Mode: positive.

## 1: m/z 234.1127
big peaks: 177.0546 [C10H9O3+ (C3H7N lost)] 234.1124 [C13H16NO3+ (precursor)]. mid-size peaks: 208.0604. small peaks: 85.0298 87.0455 90.0562 97.0300 98.9759 111.0454 116.9861 130.0880 132.9600 134.9982 145.0304 155.0723 158.9967 173.0834 174.9694 176.0727 177.0072 177.0328 178.0586 180.0680 194.0475 209.0672 218.0845 219.0915 227.9986.
Annotation: Best ion formula, uncertain: C13H16NO3+. A better scan would help confirm this. Estimated probability 0.73. tR 1.2 min.

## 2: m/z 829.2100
big peaks: 185.0421 [C6H10NaO5+] 426.1006 [C16H21NNaO11+]. mid-size peaks: 203.0524 231.0476 427.1038. small peaks: 166.0524 186.0486 191.0582 [C11H8N2Na+] 196.0637 218.0447 239.9987 264.0535 266.9875 270.9822 409.0990 426.0210 428.1129.
Annotation: Best ion formula, uncertain: C32H42N2NaO22+. Likely class: Organooxygen compounds. Estimated probability 0.54. tR 1.6 min.

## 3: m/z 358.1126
big peaks: 178.0498 [C9H8NO3+ (C6H12O6 lost)]. mid-size peaks: 150.0550 [C8H8NO2+] 179.0534. small peaks: 151.0582 196.0604 [C9H10NO4+ (C6H10O5 lost)] 197.0808 [C10H13O4+ (C5H7NO5 lost)].
Annotation: Likely HMBOA + O-Hex, COc1ccc2c(c1)OC(OC1OC(CO)C(O)C(O)C1O)C(=O)N2 or a close isomer (C15H19NO9, [M+H]+). Estimated probability 0.75. tR 1.8 min.
Ranked candidates for C15H19NO9 [M+H]+: HMBOA + O-Hex, COc1ccc2c(c1)OC(OC1OC(CO)C(O)C(O)C1O)C(=O)N2: 75%; COc1ccc2c(c1)OC(C1OC(CO)C(O)C(O)C1O)C(=O)N2O: 3%; something else: 22%

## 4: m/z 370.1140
big peaks: 162.0550 [C9H8NO2+] 164.0342 [C8H6NO3+] 190.0499 [C10H8NO3+ (C6H12O6 lost)] 208.0604 [C10H10NO4+ (C6H10O5 lost)]. mid-size peaks: 85.0290 [C4H5O2+] 163.0585 177.0546 [C10H9O3+ (C6H11NO6 lost)]. small peaks: 97.0289 109.0289 [C6H5O2+] 127.0392 [C6H7O3+] 136.0412 138.0550 145.0284 [C9H5O2+] 145.0515 146.0320 147.0441 159.1018 178.0588 182.0450 [C8H8NO4+ (C8H12O5 lost)] 191.0535 204.0654 209.0635.
Annotation: C16H20NO9+; most likely C16H19NO9 as [M+H]+. No structure assigned. A better scan would help confirm this. Estimated probability 0.92. tR 1.5 min.
Ranked candidates for C16H19NO9 [M+H]+: 7-hydroxy-2-oxindole-3-acetic acid beta-glucoside, O=C(O)CC1C(=O)Nc2c(OC3OC(CO)C(O)C(O)C3O)cccc21: 13%; something else: 87%

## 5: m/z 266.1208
big peaks: 147.0441 [C9H7O2+ (C5H13NS lost)] 204.1020 [C12H14NO2+ (C2H6S lost)]. mid-size peaks: 205.1053. small peaks: 121.0651 148.0474.
Annotation: C14H20NO2S+; most likely C14H20NO2S as [M]+. No structure assigned. Estimated probability 0.87. tR 1.2 min.
Ranked candidates for C14H20NO2S [M]+: C[S+](C)CCCNC(=O)C=Cc1ccc(O)cc1 (in silico): 24%; something else: 76%

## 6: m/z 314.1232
big peaks: 81.0705 [C6H9+] 85.0290 [C4H5O2+] 152.0706 [C8H10NO2+ (C6H10O5 lost)] 194.0813 [C10H12NO3+ (C4H8O4 lost)]. mid-size peaks: 97.0288 [C5H5O2+] 127.0408 218.0844. small peaks: 79.0556 81.0347 102.0930 107.0508 109.0301 123.1180 139.0639 145.0517 151.0390 [C8H7O3+ (C6H13NO4 lost)] 152.0450 153.0762 153.1033 166.0887 195.0873 210.0255 216.1255 226.0203 243.0355 260.0956 298.0411 314.1258 [C14H20NO7+ (precursor)].
Annotation: C14H20NO7+; most likely C14H19NO7 as [M+H]+. No structure assigned. Estimated probability 0.90. tR 1.2 min.
Ranked candidates for C14H19NO7 [M+H]+: O=C1C2CC=CCC2C(=O)N1C1OC(CO)C(O)C(O)C1O (in silico): 20%; something else: 80%

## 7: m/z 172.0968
big peaks: 87.0446 [C4H7O2+ (C4H7NO lost)] 172.0969 [C8H14NO3+ (precursor)]. mid-size peaks: 83.0497 [C5H7O+ (C3H7NO2 lost)] 89.0724 101.0602 [C5H9O2+ (C3H5NO lost)] 111.0457 129.0548 [C6H9O3+ (C2H5N lost)] 148.9770 149.9404 155.0703 [C8H11O3+ (NH3 lost)]. small peaks: 86.0616 88.0489 90.9037 100.1135 112.0773 125.0234 126.0916 [C7H12NO+ (CH2O2 lost)] 127.0769 128.1450 130.9669 131.9316 139.0046 154.0882.
Annotation: Best ion formula, uncertain: C8H14NO3+. Estimated probability 0.80. tR 1.2 min.

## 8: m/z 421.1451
big peaks: 196.0604 [C9H10NO4+] 224.0553 [C10H10NO5+ (C6H15NO6 lost)]. mid-size peaks: 181.0368 [C8H7NO4+•] 225.0589 242.0657 [C10H12NO6+ (C6H13NO5 lost)]. small peaks: 85.0289 137.0472 153.0543 [C8H9O3+] 168.0655 197.0638 243.0689.
Annotation: Likely COc1ccc2c(c1OC)OC(OC1OC(CO)C(O)C(O)C1O)C(=O)N2O or a close isomer (C16H21NO11, [M+NH4]+). Likely class: Organooxygen compounds. Estimated probability 0.72. tR 1.8 min.
Ranked candidates for C16H21NO11 [M+NH4]+: COc1ccc2c(c1OC)OC(OC1OC(CO)C(O)C(O)C1O)C(=O)N2O: 72%; something else: 28%

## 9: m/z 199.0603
big peaks: 140.0468 [C7H8O3+•] 140.0724. mid-size peaks: 95.0496 [C6H7O+ (C3H4O4 lost)] 123.0443 [C7H7O2+ (C2H4O3 lost)] 155.0703 [C8H11O3+ (CO2 lost)]. small peaks: 98.9759 116.9864 122.0602 124.0477 125.0251 128.9508 134.9967 141.0502 141.0741 146.9633 150.0550 156.0758 167.0338 178.0500 181.0523 199.0629 [C9H11O5+ (precursor)].
Annotation: Tentatively Syringic acid, COc1cc(C(=O)O)cc(OC)c1O or a related isomer (C9H10O5, [M+H]+). Likely class: Benzene and substituted derivatives. Estimated probability 0.51. tR 1.4 min.
Ranked candidates for C9H10O5 [M+H]+: Syringic acid, COc1cc(C(=O)O)cc(OC)c1O: 39%; 3-Hydroxy-4,5-dimethoxybenzoic acid, COc1cc(C(=O)O)cc(O)c1OC: 18%; something else: 43%

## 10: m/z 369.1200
big peaks: 145.0284 [C9H5O2+] 162.0549 177.0547 [C10H9O3+ (C7H12O6 lost)]. mid-size peaks: 178.0584 190.0500 208.0604. small peaks: 85.0290 [C4H5O2+] 97.0298 117.0351 127.0405 138.0569 146.0339 163.0602 166.0523 177.0329 207.0652 [C11H11O4+ (C6H10O5 lost)].
Annotation: Best ion formula, uncertain: C17H21O9+. A better scan would help confirm this. Estimated probability 0.71. tR 1.3 min.

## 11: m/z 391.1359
big peaks: 149.0234 [C8H5O3+] 194.0449 [C9H8NO4+ (C6H15NO6 lost)]. mid-size peaks: 166.0499 [C8H8NO3+] 195.0483 212.0553 [C9H10NO5+ (C6H13NO5 lost)]. small peaks: 85.0289 150.0269 154.0499 164.0342 [C8H6NO3+] 167.0340 179.0213 213.0586.
Annotation: Likely DIMBOA + O-Hex, COc1ccc2c(c1)OC(OC1OC(CO)C(O)C(O)C1O)C(=O)N2O or a close isomer (C15H19NO10, [M+NH4]+). Likely class: Organooxygen compounds. Estimated probability 0.86. tR 1.2 min.
Ranked candidates for C15H19NO10 [M+NH4]+: DIMBOA + O-Hex, COc1ccc2c(c1)OC(OC1OC(CO)C(O)C(O)C1O)C(=O)N2O: 86%; something else: 14%

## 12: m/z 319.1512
big peaks: 277.1294 [C13H17N4O3+ (CH2N2 lost)] 302.1245 [C14H16N5O3+ (NH3 lost)] 319.1510 [C14H19N6O3+ (precursor)]. mid-size peaks: 231.0761 [C12H11N2O3+ (C2H8N4 lost)] 259.1188 [C13H15N4O2+ (CH4N2O lost)] 278.1325 303.1272. small peaks: 84.9601 111.0556 132.0447 147.0439 169.0495 184.0730 [C7H10N3O3+ (C7H9N3 lost)] 187.0869 200.0137 215.0367 231.0323 232.0403 233.1398 [C12H17N4O+ (C2H2N2O2 lost)] 260.1247 273.0157 284.1145 298.0237 301.1416 316.0344.
Annotation: Best ion formula, uncertain: C14H19N6O3+. Estimated probability 0.77. tR 1.7 min.

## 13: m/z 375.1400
big peaks: 178.0499 [C9H8NO3+ (C6H15NO6 lost)]. mid-size peaks: 150.0550 [C8H8NO2+] 179.0533 194.0448 [C9H8NO4+ (C6H15NO5 lost)] 196.0607 [C9H10NO4+ (C6H13NO5 lost)]. small peaks: 85.0299 147.0462 166.0500 [C8H8NO3+] 167.0536 195.0482 197.0639.
Annotation: Likely HMBOA + O-Hex, COc1ccc2c(c1)OC(OC1OC(CO)C(O)C(O)C1O)C(=O)N2 or a close isomer (C15H19NO9, [M+NH4]+). Estimated probability 0.71. tR 1.3 min.
Ranked candidates for C15H19NO9 [M+NH4]+: HMBOA + O-Hex, COc1ccc2c(c1)OC(OC1OC(CO)C(O)C(O)C1O)C(=O)N2: 71%; CON1C(=O)C(OC2OC(CO)C(O)C(O)C2O)Oc2ccccc21: 5%; COc1ccc2c(c1)OC(C1OC(CO)C(O)C(O)C1O)C(=O)N2O: 4%; something else: 20%

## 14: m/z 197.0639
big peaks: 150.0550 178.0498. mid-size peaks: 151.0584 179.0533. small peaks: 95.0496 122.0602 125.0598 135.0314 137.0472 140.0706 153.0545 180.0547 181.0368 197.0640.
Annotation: Tentatively 2-Hydroxy-7-methoxy-2H-1,4-benzoxazin-3(4H)-one, COc1ccc2c(c1)OC(O)C(=O)N2 (C9H9NO4, [M+H]+). The selected precursor is its M+1 isotope peak. Estimated probability 0.51. tR 1.7 min.

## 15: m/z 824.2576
big peaks: 196.0605 [C9H10NO4+] 224.0553 [C10H10NO5+] 242.0658 [C10H12NO6+]. mid-size peaks: 225.0591. small peaks: 137.0472 153.0547 [C8H9O3+] 181.0370 197.0638 243.0692.
Annotation: C32H46N3O22+; most likely C16H21NO11 as [2M+NH4]+. No structure assigned. This ion alone may not settle the call. Estimated probability 0.82. tR 1.7 min.

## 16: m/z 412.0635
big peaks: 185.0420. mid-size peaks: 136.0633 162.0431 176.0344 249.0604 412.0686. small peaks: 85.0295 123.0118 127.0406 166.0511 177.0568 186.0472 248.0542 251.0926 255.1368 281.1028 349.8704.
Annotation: Ion formula C15H19KNO10+; adduct and structure open. This ion alone may not settle the call. tR 1.7 min.

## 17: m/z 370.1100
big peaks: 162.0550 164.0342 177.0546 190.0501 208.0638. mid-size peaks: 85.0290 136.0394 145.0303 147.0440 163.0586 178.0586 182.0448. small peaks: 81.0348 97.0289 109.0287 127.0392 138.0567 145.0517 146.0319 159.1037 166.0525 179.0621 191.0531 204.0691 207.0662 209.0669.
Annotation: By mass alone: 127.0392 C6H7O3+, 109.0287 C6H5O2+, 97.0289 C5H5O2+, 85.0290 C4H5O2+. No confident formula. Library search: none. tR 1.4 min.

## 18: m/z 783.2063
big peaks: 380.0950 [C15H19NNaO9+] 410.1056 [C16H21NNaO10+] 426.1006 [C16H21NNaO11+]. mid-size peaks: 185.0420 [C6H10NaO5+] 231.0475 381.0979. small peaks: 191.0551 203.0527 [C6H12NaO6+] 218.0423 [C9H9NNaO4+] 248.0529 [C10H11NNaO5+] 411.1198 412.1281 427.1036.
Annotation: Best ion formula, uncertain: C31H40N2NaO20+. This ion alone may not settle the call. Estimated probability 0.79. tR 1.7 min.

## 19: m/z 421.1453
big peaks: 196.0605 [C9H10NO4+] 224.0553 [C10H10NO5+ (C6H15NO6 lost)]. mid-size peaks: 181.0369 [C8H7NO4+•] 225.0589 242.0658 [C10H12NO6+ (C6H13NO5 lost)]. small peaks: 85.0291 137.0472 153.0544 [C8H9O3+] 168.0657 197.0640 243.0692.
Annotation: Likely COc1ccc2c(c1OC)OC(OC1OC(CO)C(O)C(O)C1O)C(=O)N2O or a close isomer (C16H21NO11, [M+NH4]+). Likely class: Organooxygen compounds. Estimated probability 0.72. tR 1.2 min.
Ranked candidates for C16H21NO11 [M+NH4]+: COc1ccc2c(c1OC)OC(OC1OC(CO)C(O)C(O)C1O)C(=O)N2O: 72%; something else: 28%

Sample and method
Source: Zea mays
Mass spectrometer: Q-Exactive
Study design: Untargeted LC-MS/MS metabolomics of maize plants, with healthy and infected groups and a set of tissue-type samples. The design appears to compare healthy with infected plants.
Method: Q-Exactive LC-MS/MS
Health: healthy
Study: 3D-Maize I
